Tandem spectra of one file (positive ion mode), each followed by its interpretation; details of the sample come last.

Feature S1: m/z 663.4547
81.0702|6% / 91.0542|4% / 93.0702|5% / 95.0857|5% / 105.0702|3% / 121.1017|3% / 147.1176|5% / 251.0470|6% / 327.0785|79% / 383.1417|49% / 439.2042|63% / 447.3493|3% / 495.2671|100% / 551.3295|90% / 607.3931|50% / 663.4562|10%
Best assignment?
Neutral losses: C4H8 to 607.3931. Small ions: 81.0702 C6H9+. Ranked ion formulas (unconfirmed): C42H64O4P+ 0.46. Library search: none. Eluted at 875 s.

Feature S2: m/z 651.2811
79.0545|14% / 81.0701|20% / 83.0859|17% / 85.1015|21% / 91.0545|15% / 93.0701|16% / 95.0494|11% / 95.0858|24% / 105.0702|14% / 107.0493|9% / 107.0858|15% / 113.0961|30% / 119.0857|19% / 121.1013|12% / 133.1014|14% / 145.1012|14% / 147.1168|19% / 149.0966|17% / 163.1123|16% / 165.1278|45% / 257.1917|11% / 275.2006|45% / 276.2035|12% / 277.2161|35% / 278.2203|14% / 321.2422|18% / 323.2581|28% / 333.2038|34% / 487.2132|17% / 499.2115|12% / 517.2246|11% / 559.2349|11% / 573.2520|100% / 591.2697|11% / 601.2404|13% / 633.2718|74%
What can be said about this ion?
C37H39N4O7+; most likely C37H38N4O7 as [M+H]+. No structure assigned. Likely class: Tetrapyrroles and derivatives. This scan alone may not settle the call. Eluted at 877 s.
Assigned peaks: 633.2718 = C37H37N4O6+ (loss of H2O); 573.2520 = C35H33N4O4+ (loss of C2H6O3); 559.2349 = C34H31N4O4+ (loss of C3H8O3); 277.2161 = C18H29O2+; 275.2006 = C18H27O2+; 257.1917 = C18H25O+; 165.1278 = C11H17O+; 163.1123 = C11H15O+; 149.0966 = C10H13O+; 147.1168 = C11H15+; 145.1012 = C11H13+; 133.1014 = C10H13+; 121.1013 = C9H13+; 119.0857 = C9H11+; 113.0961 = C7H13O+; 107.0858 = C8H11+; 107.0493 = C7H7O+; 105.0702 = C8H9+; 95.0858 = C7H11+; 95.0494 = C6H7O+; 93.0701 = C7H9+; 91.0545 = C7H7+; 85.1015 = C6H13+; 83.0859 = C6H11+; 81.0701 = C6H9+; 79.0545 = C6H7+

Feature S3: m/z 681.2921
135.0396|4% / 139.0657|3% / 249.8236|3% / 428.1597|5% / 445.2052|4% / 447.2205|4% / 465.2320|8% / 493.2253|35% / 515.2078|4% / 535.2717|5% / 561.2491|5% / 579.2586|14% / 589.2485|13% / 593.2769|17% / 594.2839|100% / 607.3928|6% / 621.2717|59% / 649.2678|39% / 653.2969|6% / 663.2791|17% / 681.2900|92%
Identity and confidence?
Tentative composition C38H41N4O8+. Likely class: Tetrapyrroles and derivatives. Eluted at 875 s.
Assigned peaks: 681.2900 = precursor; 653.2969 = C37H41N4O7+ (loss of CO); 649.2678 = C37H37N4O7+ (loss of CH4O); 621.2717 = C36H37N4O6+ (loss of C2H4O2); 593.2769 = C35H37N4O5+ (loss of C3H4O3); 589.2485 = C35H33N4O5+ (loss of C3H8O3); 465.2320 = C34H29N2+; 428.1597 = C25H22N3O4+

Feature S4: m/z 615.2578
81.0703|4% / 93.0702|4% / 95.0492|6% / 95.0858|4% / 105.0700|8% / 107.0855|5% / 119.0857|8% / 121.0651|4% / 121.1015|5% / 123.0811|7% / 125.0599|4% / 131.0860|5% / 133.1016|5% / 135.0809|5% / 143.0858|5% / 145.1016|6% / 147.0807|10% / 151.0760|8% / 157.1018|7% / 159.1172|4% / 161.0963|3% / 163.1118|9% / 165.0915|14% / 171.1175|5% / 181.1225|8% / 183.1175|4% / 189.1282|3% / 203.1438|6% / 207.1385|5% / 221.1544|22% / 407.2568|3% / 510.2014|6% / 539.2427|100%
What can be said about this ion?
Small ions: 171.1175 C13H15+, 157.1018 C12H13+, 151.0760 C9H11O2+, 145.1016 C11H13+, 143.0858 C11H11+, 133.1016 C10H13+, 131.0860 C10H11+, 123.0811 C8H11O+, 121.1015 C9H13+, 119.0857 C9H11+, 107.0855 C8H11+, 105.0700 C8H9+, 95.0492 C6H7O+. Ranked ion formulas (unconfirmed): C36H39O9+ 0.18. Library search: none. Eluted at 882 s.

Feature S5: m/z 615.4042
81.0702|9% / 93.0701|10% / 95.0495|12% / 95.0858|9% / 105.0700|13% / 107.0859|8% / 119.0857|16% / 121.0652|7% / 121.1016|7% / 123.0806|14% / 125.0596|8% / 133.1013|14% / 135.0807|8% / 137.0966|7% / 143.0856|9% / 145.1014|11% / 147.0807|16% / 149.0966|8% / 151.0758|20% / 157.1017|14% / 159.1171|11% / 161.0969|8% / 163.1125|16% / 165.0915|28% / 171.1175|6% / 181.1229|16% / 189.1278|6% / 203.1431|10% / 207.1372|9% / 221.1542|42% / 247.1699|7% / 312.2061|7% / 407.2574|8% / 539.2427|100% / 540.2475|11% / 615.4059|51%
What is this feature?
Small ions: 171.1175 C13H15+, 163.1125 C11H15O+, 159.1171 C12H15+, 157.1017 C12H13+, 149.0966 C10H13O+, 145.1014 C11H13+, 143.0856 C11H11+, 137.0966 C9H13O+, 135.0807 C9H11O+, 133.1013 C10H13+, 123.0806 C8H11O+, 121.1016 C9H13+, 121.0652 C8H9O+, 119.0857 C9H11+, 107.0859 C8H11+, 105.0700 C8H9+, 95.0858 C7H11+, 95.0495 C6H7O+, 93.0701 C7H9+, 81.0702 C6H9+. No formula scored well. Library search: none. Eluted at 883 s.

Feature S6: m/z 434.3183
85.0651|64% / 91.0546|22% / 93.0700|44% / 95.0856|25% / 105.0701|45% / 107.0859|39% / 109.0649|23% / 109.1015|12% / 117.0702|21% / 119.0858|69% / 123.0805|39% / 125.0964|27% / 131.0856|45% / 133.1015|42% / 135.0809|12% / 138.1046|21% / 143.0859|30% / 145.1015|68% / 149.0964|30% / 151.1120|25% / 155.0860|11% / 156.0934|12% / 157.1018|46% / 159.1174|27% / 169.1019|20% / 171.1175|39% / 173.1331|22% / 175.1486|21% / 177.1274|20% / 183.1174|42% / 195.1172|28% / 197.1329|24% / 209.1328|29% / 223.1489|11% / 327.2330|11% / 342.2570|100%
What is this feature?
Small ions: 173.1331 C13H17+, 171.1175 C13H15+, 169.1019 C13H13+, 159.1174 C12H15+, 157.1018 C12H13+, 155.0860 C12H11+, 151.1120 C10H15O+, 149.0964 C10H13O+, 145.1015 C11H13+, 143.0859 C11H11+, 135.0809 C9H11O+, 133.1015 C10H13+, 131.0856 C10H11+, 125.0964 C8H13O+, 119.0858 C9H11+, 117.0702 C9H9+, 109.1015 C8H13+, 109.0649 C7H9O+, 107.0859 C8H11+, 105.0701 C8H9+, 95.0856 C7H11+, 93.0700 C7H9+, 91.0546 C7H7+, 85.0651 C5H9O+. Possible markers: 91.0546 (benzyl or tropylium). Ranked ion formulas (unconfirmed): C26H45NO2P+ 0.14. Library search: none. Eluted at 876 s.

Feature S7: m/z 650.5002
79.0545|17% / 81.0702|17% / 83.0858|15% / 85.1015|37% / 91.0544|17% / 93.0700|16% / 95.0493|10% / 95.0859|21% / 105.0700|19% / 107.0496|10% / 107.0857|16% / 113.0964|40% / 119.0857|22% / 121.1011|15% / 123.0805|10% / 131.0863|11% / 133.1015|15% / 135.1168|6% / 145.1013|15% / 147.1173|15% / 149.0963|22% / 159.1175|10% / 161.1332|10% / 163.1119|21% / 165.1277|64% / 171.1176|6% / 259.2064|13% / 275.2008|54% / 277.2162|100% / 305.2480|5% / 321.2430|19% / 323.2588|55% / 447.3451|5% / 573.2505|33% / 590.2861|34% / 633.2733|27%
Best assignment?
Ranked ion formulas (unconfirmed): C38H68NO7+ 0.59. If right, neutral C38H67NO7, [M+H]+. Assuming C38H68NO7+: fragment formulas: 323.2588 C20H35O3+, 321.2430 C20H33O3+, 305.2480 C20H33O2+, 277.2162 C18H29O2+, 275.2008 C18H27O2+, 259.2064 C18H27O+, 171.1176 C13H15+, 165.1277 C11H17O+, 163.1119 C11H15O+, 161.1332 C12H17+, 159.1175 C12H15+, 149.0963 C10H13O+, 147.1173 C11H15+, 145.1013 C11H13+, 135.1168 C10H15+, 133.1015 C10H13+, 131.0863 C10H11+, 123.0805 C8H11O+, 121.1011 C9H13+, 119.0857 C9H11+, 113.0964 C7H13O+, 107.0857 C8H11+, 107.0496 C7H7O+, 105.0700 C8H9+, 95.0859 C7H11+, 95.0493 C6H7O+, 93.0700 C7H9+, 91.0544 C7H7+, 85.1015 C6H13+, 83.0858 C6H11+, 81.0702 C6H9+, 79.0545 C6H7+. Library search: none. Eluted at 878 s.

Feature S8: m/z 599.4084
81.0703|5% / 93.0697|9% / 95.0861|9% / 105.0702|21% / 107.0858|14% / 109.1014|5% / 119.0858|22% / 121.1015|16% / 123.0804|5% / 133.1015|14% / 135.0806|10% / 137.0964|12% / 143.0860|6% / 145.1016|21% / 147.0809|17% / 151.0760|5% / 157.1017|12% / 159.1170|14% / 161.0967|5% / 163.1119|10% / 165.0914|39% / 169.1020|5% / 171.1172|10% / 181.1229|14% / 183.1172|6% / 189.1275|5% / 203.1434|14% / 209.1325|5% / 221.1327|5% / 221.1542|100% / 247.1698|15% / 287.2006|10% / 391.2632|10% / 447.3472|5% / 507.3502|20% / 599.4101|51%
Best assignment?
Tentative composition C40H55O4+. Eluted at 880 s.
Assigned peaks: 599.4101 = precursor; 507.3502 = C33H47O4+ (loss of C7H8); 447.3472 = C28H47O4+ (loss of C12H8); 391.2632 = C27H35O2+; 287.2006 = C19H27O2+; 247.1698 = C16H23O2+; 221.1542 = C14H21O2+; 221.1327 = C17H17+; 209.1325 = C16H17+; 203.1434 = C14H19O+; 189.1275 = C13H17O+; 183.1172 = C14H15+; 181.1229 = C11H17O2+; 171.1172 = C13H15+; 169.1020 = C13H13+; 165.0914 = C10H13O2+; 163.1119 = C11H15O+; 161.0967 = C11H13O+; 159.1170 = C12H15+; 157.1017 = C12H13+; 151.0760 = C9H11O2+; 147.0809 = C10H11O+; 145.1016 = C11H13+; 143.0860 = C11H11+; 137.0964 = C9H13O+; 135.0806 = C9H11O+; 133.1015 = C10H13+; 123.0804 = C8H11O+; 121.1015 = C9H13+; 119.0858 = C9H11+; 109.1014 = C8H13+; 107.0858 = C8H11+; 105.0702 = C8H9+; 95.0861 = C7H11+; 93.0697 = C7H9+; 81.0703 = C6H9+

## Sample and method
Study organism: Solanum lycopersicum
Acquired on: Q Exactive
Extract: methanol-water (1:1)
Material: soil
Method: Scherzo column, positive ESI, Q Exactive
Data set: Tomato Endophyte Positive Mode
Keywords: Tomato, Endophyte
